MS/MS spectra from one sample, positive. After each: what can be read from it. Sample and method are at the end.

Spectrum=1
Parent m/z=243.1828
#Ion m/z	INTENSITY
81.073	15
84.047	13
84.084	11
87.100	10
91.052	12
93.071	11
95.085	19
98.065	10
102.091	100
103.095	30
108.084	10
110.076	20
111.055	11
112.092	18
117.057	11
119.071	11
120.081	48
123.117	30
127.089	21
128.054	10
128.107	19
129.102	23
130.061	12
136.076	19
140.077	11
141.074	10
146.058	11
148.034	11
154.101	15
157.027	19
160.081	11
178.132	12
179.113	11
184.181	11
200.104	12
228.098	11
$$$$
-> Fragments with one fitting formula: 93.071 C7H9+. RT 2.3 min.

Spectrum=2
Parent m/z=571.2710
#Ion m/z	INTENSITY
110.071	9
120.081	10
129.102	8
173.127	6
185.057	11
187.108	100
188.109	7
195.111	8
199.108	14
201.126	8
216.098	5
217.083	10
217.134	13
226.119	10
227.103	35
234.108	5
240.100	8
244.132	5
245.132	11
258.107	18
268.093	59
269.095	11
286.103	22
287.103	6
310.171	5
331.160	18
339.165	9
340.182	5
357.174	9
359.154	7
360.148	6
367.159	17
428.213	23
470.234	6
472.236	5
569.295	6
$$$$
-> Likely formula C24H38N6O10 ([M+H]+, ion C24H39N6O10+). This scan alone may not settle the call. Estimated probability 0.75. RT 2.4 min.
Peak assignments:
  110.071 C5H8N3+
  120.081 C8H10N+
  129.102 C6H13N2O+
  187.108 C8H15N2O3+
  199.108 C9H15N2O3+
  216.098 C8H14N3O4+
  217.134 C13H17N2O+
  226.119 C10H16N3O3+
  234.108 C8H16N3O5+
  268.093 C11H14N3O5+
  310.171 C10H24N5O6+
  340.182 C11H26N5O7+
  472.236 C20H34N5O8+

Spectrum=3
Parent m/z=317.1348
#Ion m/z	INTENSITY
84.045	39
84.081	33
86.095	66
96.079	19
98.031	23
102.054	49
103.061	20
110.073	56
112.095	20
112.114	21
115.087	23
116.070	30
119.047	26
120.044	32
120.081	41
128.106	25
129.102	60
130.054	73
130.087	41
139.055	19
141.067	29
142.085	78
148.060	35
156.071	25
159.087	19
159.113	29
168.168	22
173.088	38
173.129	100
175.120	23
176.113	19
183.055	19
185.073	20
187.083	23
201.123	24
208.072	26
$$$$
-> Fragments with one fitting formula: 116.070 C5H10NO2+, 115.087 C5H11N2O+, 102.054 C4H8NO2+, 86.095 C5H12N+, 84.081 C5H10N+, 84.045 C4H6NO+. Commonly read as 86.095 (leucine or isoleucine immonium), 84.081 (lysine or pipecolate immonium), 84.045 (glutamate or glutamine fragment), though other structures fit. Formula candidates: C13H21N2O7+ (score 0.29, explains 91%). RT 2.4 min.

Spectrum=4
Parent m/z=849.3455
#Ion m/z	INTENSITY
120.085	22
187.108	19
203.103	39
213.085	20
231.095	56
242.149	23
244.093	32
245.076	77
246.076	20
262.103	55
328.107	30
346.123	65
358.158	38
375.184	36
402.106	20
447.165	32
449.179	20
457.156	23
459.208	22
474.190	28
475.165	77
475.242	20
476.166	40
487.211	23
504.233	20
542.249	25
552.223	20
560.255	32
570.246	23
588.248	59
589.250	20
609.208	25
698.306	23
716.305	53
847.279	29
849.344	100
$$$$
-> Ion formula probably C33H53N8O18+. Estimated probability 0.61. RT 2.5 min.
Peak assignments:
  187.108 C8H15N2O3+
  849.344 C33H53N8O18+ (precursor)

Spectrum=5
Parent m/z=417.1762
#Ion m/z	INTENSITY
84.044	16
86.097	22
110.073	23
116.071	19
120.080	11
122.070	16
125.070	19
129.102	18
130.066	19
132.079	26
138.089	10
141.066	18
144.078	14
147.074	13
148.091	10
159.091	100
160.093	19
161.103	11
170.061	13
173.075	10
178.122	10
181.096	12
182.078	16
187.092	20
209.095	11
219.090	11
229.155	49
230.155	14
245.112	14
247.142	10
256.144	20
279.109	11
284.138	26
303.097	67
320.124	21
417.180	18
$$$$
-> Tentatively O=C(O)CC(NC(=O)C(Cc1c[nH]c2ccccc12)NC(=O)C1CCCN1)C(=O)O or a related isomer (C20H24N4O6, [M+H]+). This scan alone may not settle the call. Estimated probability 0.67. RT 2.5 min.
Peak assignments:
  84.044 C4H6NO+
  86.097 C5H12N+
  116.071 C5H10NO2+
  120.080 C8H10N+
  122.070 C6H8N3+
  125.070 C6H9N2O+
  129.102 C6H13N2O+
  130.066 C9H8N+
  132.079 C9H10N+
  138.089 C3H12N3O3+
  141.066 C6H9N2O2+
  159.091 C10H11N2+
  161.103 C5H13N4O2+
  170.061 C11H8NO+
  178.122 C11H16NO+
  181.096 C9H13N2O2+
  182.078 C4H12N3O5+
  230.155 C15H20NO+
  245.112 C10H17N2O5+
  256.144 C15H18N3O+
  279.109 C12H15N4O4+
  284.138 C16H18N3O2+
  303.097 C15H15N2O5+
  320.124 C15H18N3O5+
  417.180 C20H25N4O6+ (precursor)
Ranked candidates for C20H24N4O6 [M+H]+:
  O=C(O)CC(NC(=O)C(Cc1c[nH]c2ccccc12)NC(=O)C1CCCN1)C(=O)O, p=0.67
  other, p=0.33

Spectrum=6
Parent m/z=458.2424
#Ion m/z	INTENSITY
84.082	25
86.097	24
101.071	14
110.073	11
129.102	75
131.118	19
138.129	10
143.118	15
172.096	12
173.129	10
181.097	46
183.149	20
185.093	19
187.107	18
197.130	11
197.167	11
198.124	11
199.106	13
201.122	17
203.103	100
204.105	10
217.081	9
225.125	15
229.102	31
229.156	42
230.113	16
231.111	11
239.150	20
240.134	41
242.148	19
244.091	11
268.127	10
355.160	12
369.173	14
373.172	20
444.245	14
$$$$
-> Fragments with one fitting formula: 138.129 C9H16N+, 101.071 C4H9N2O+, 86.097 C5H12N+, 84.082 C5H10N+. Commonly read as 86.097 (leucine or isoleucine immonium), 84.082 (lysine or pipecolate immonium), though other structures fit. RT 2.6 min.

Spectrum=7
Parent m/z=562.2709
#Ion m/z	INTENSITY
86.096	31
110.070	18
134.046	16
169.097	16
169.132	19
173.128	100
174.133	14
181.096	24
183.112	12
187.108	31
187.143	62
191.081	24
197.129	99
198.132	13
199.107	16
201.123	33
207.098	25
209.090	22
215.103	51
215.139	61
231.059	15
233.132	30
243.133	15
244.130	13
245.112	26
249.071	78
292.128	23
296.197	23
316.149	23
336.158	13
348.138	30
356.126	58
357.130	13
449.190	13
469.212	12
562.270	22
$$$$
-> Likely formula C23H39N5O11 ([M+H]+, ion C23H40N5O11+). This scan alone may not settle the call. Estimated probability 0.93. RT 2.7 min.
Peak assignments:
  86.096 C5H12N+
  110.070 C5H8N3+
  169.097 C8H13N2O2+
  173.128 C8H17N2O2+
  183.112 C9H15N2O2+
  187.108 C8H15N2O3+
  187.143 C9H19N2O2+
  191.081 C10H11N2O2+
  197.129 C10H17N2O2+
  199.107 C9H15N2O3+
  201.123 C9H17N2O3+
  207.098 C7H15N2O5+
  215.103 C9H15N2O4+
  215.139 C10H19N2O3+
  233.132 C18H17+
  244.130 C10H18N3O4+
  296.197 C15H26N3O3+
  469.212 C17H33N4O11+
  562.270 C23H40N5O11+ (precursor)

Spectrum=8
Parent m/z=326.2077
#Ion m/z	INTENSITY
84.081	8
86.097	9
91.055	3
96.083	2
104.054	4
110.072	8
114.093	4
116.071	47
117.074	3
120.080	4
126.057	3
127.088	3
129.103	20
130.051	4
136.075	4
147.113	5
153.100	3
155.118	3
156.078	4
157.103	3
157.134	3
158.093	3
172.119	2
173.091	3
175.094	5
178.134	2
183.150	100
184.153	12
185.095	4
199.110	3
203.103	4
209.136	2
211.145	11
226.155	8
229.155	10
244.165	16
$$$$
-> Likely formula C16H27N3O4 ([M+H]+, ion C16H28N3O4+). Estimated probability 0.79. RT 2.8 min.
Peak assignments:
  84.081 C5H10N+
  86.097 C5H12N+
  110.072 C5H8N3+
  116.071 C5H10NO2+
  129.103 C6H13N2O+
  130.051 C5H8NO3+
  136.075 C8H10NO+
  147.113 C6H15N2O2+
  183.150 C10H19N2O+
  203.103 C8H15N2O4+
  211.145 C11H19N2O2+
  226.155 C11H20N3O2+
  229.155 C11H21N2O3+
  244.165 C11H22N3O3+

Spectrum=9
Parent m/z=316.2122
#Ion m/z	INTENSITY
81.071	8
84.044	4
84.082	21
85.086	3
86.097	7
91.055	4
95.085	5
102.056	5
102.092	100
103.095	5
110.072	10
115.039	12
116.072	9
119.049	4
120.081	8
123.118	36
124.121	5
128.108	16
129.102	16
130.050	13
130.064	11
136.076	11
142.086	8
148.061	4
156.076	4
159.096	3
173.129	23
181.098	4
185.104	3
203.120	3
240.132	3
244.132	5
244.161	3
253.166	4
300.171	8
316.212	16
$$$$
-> Likely formula C16H29NO5 ([M+H]+, ion C16H30NO5+). This scan alone may not settle the call. Estimated probability 0.78. RT 2.8 min.
Peak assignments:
  81.071 C6H9+
  84.044 C4H6NO+
  84.082 C5H10N+
  86.097 C5H12N+
  91.055 C7H7+
  95.085 C7H11+
  102.056 C4H8NO2+
  102.092 C5H12NO+
  115.039 C5H7O3+
  116.072 C5H10NO2+
  120.081 C8H10N+
  123.118 C9H15+
  128.108 C7H14NO+
  130.050 C5H8NO3+
  130.064 C9H8N+
  136.076 C8H10NO+
  142.086 C7H12NO2+
  316.212 C16H30NO5+ (precursor)
Ranked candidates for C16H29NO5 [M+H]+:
  COC(=O)CCC(=O)OCCN1C(C)(C)CC(O)CC1(C)C, p=0.09
  CC1(C)CC(OC(=O)CCCC(=O)O)CC(C)(C)N1CCO (in silico), p=0.03
  other, p=0.88

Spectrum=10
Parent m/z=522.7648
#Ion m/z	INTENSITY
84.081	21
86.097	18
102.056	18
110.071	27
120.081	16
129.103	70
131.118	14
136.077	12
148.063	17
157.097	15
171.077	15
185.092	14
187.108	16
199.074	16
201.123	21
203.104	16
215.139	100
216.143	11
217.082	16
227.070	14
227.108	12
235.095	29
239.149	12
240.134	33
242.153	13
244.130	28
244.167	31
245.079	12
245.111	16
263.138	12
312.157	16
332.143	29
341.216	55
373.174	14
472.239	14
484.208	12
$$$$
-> Fragments with one fitting formula: 102.056 C4H8NO2+, 86.097 C5H12N+, 84.081 C5H10N+. Commonly read as 86.097 (leucine or isoleucine immonium), 84.081 (lysine or pipecolate immonium), though other structures fit. RT 2.8 min.

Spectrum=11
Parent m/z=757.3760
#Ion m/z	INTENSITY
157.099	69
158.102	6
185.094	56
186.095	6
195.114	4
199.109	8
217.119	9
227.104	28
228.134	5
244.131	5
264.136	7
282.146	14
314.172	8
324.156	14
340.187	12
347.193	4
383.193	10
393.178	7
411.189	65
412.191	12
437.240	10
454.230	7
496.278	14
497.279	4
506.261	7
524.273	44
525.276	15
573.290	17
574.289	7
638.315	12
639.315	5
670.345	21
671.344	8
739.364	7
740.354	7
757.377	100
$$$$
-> Likely formula C32H52N8O13 ([M+H]+, ion C32H53N8O13+). Estimated probability 0.83. RT 2.9 min.
Peak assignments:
  157.099 C7H13N2O2+
  185.094 C8H13N2O3+
  195.114 C10H15N2O2+
  199.109 C9H15N2O3+
  228.134 C10H18N3O3+
  638.315 C28H44N7O10+
  670.345 C29H48N7O11+
  739.364 C32H51N8O12+
  740.354 C32H50N7O13+
  757.377 C32H53N8O13+ (precursor)

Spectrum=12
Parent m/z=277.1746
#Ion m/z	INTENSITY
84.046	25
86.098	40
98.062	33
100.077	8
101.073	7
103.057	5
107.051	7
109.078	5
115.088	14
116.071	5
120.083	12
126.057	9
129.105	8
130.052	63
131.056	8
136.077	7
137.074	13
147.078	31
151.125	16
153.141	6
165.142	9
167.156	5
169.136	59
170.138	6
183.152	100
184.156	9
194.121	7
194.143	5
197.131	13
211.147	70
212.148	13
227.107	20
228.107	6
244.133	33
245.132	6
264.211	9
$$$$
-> Fragments with one fitting formula: 169.136 C9H17N2O+, 115.088 C5H11N2O+, 101.073 C4H9N2O+, 98.062 C5H8NO+, 86.098 C5H12N+, 84.046 C4H6NO+. Commonly read as 86.098 (leucine or isoleucine immonium), 84.046 (glutamate or glutamine fragment), though other structures fit. RT 3.1 min.

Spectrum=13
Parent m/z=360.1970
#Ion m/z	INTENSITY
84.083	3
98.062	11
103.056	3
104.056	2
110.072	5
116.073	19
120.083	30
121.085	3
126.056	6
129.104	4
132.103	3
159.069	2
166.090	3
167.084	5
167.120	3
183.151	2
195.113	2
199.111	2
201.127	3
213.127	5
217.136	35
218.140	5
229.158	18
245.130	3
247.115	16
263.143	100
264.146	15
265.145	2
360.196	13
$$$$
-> Likely formula C16H29N3O4S ([M+H]+, ion C16H30N3O4S+). This scan alone may not settle the call. Estimated probability 0.83. RT 3.1 min.
Peak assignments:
  98.062 C5H8NO+
  110.072 C5H8N3+
  116.073 C5H10NO2+
  126.056 C6H8NO2+
  213.127 C15H17O+
  217.136 C10H21N2OS+
  247.115 C15H19OS+
  263.143 C11H23N2O3S+
  360.196 C16H30N3O4S+ (precursor)
Ranked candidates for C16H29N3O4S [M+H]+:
  Met-Pro-Ile, CCC(C)C(NC(=O)C1CCCN1C(=O)C(N)CCSC)C(=O)O, p=0.21
  Met-Pro-Leu, CSCCC(N)C(=O)N1CCCC1C(=O)NC(CC(C)C)C(=O)O, p=0.17
  other, p=0.62

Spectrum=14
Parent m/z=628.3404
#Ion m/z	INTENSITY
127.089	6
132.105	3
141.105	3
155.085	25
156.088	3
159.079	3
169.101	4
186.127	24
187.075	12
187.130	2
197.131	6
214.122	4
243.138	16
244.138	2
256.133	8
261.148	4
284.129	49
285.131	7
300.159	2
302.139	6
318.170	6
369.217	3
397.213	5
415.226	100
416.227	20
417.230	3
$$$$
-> Formula candidates: C35H51NO7P+ (score 0.19, explains 96%). RT 3.1 min.

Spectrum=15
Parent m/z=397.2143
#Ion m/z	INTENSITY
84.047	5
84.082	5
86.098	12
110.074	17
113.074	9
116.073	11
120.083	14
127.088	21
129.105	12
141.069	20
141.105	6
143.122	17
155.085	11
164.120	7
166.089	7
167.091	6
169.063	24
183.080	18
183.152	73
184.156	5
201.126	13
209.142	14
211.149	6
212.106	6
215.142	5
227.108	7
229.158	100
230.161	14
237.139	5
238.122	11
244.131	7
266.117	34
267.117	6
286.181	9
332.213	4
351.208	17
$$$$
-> Mass differences fit CH2O2 to 351.208. Fragments with one fitting formula: 127.088 C6H11N2O+, 86.098 C5H12N+, 84.082 C5H10N+. RT 3.1 min.

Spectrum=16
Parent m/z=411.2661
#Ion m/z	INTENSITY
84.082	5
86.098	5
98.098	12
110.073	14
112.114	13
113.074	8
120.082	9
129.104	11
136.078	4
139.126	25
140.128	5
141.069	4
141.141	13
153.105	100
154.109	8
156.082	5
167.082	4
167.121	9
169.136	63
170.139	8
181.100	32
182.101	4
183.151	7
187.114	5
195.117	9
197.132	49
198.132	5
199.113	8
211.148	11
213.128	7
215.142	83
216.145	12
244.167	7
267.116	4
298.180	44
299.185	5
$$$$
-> Ion formula probably C20H35N4O5+. Estimated probability 0.77. RT 3.2 min.
Peak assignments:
  84.082 C5H10N+
  86.098 C5H12N+
  98.098 C6H12N+
  112.114 C7H14N+
  120.082 C8H10N+
  141.141 C8H17N2+
  156.082 C11H10N+
  181.100 C14H13+
  183.151 C10H19N2O+
  187.114 C13H15O+
  195.117 C15H15+
  197.132 C15H17+
  199.113 C14H15O+
  211.148 C16H19+
  213.128 C15H17O+
  215.142 C15H19O+

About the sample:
Source given for the study: environmental samples
Mass spectrometer: maXis
Preparation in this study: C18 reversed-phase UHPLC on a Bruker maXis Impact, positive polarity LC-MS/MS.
Setting: cave
Material: bacterial isolate
Dataset: Cave Bacteria Metabolic Profiling
Keywords: Cave Bacteria
